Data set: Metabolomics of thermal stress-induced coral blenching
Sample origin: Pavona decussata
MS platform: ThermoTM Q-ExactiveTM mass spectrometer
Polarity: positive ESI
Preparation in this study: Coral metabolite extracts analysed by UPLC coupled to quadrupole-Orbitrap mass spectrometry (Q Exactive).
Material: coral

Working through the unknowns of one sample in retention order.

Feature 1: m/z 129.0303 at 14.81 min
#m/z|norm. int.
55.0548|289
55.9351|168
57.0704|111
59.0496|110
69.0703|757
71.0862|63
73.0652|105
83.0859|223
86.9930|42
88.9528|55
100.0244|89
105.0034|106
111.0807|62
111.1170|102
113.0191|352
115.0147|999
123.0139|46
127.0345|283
No confident match or formula.

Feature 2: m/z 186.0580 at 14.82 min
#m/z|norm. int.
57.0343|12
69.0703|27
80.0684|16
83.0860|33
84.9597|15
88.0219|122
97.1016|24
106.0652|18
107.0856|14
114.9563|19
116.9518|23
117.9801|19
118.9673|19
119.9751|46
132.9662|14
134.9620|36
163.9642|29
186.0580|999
Reads as inorganic or metal-containing ion. This scan alone may not settle the call.

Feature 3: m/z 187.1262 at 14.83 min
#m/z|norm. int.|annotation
55.0548|40|
76.9333|43|
83.0858|104|C6H11+ from *C1CCCCC1
84.9597|35|
88.0219|999|C3H6NS+ loss of C6H13N
105.0479|37|
106.0655|57|
109.1012|36|
116.9517|67|
117.9596|61|
118.9675|94|
119.9753|178|
134.9619|138|
135.9702|38|
138.0435|32|
142.0684|44|C7H12NS+ loss of C2H7N
163.9645|83|
187.1262|872|C9H19N2S+ precursor
[M+H]+ of C9H18N2S, probably 3-cyclohexyl-1,1-dimethylthiourea, CN(C)C(=S)NC1CCCCC1.
Structure candidates for C9H18N2S [M+H]+, most likely first: 3-cyclohexyl-1,1-dimethylthiourea, CN(C)C(=S)NC1CCCCC1: 72%; other: 28%

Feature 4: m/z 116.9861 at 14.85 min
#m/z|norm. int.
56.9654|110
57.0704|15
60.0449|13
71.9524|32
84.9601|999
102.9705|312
Reads as inorganic or metal-containing ion.

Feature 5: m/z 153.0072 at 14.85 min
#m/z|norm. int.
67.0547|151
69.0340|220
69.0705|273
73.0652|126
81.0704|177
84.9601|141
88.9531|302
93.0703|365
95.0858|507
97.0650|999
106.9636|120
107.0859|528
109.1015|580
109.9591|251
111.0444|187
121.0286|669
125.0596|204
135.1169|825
Unknown.

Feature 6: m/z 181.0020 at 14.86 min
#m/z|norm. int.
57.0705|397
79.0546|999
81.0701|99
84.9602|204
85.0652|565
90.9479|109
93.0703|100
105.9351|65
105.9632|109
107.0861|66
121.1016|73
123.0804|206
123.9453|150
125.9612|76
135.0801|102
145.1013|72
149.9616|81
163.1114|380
Not annotated.

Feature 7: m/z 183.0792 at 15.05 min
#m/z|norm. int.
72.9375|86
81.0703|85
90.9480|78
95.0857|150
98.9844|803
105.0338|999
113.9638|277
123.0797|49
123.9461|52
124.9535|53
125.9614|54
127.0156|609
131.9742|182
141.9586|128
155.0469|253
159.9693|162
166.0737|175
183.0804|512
Fragments with one fitting formula: 95.0857 C7H11+, 81.0703 C6H9+.

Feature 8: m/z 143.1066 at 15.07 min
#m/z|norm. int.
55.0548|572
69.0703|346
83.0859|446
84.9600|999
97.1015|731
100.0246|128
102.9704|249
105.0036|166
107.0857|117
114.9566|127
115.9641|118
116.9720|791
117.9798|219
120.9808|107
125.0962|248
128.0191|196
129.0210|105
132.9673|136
Likely formula C8H14O2 ([M+H]+, ion C8H15O2+). Much of the strong signal is not assigned to this ion.
